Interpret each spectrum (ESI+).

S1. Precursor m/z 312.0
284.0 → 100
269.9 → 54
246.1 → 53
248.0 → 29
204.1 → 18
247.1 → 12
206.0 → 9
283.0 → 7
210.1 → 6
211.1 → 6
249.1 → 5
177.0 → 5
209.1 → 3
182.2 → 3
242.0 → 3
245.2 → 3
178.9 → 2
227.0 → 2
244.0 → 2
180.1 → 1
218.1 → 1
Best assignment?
Likely inorganic or metal-containing ion. A better scan would help confirm this. Estimated probability 0.78. It comes off at 160 s. Collision energy 35.

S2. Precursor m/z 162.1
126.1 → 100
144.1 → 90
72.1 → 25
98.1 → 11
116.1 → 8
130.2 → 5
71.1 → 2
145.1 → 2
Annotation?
Ion formula probably C7H16NO3+. It comes off at 414 s. Collision energy 35.

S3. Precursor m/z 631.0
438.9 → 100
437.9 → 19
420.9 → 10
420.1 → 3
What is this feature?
Likely inorganic or metal-containing ion. Estimated probability 0.65. It comes off at 635 s. Collision energy 35.

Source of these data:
Listed for the study as a whole: Allium tuberosum, Allium fistulosum x Allium tuberosum, Allium fistulosum, blank sample
Instrument: LTQ-FT (Thermo Fisher Scientific)
Sample: cultivar: Kinumidori; tissue: leaf; organism: Allium tuberosum
Project: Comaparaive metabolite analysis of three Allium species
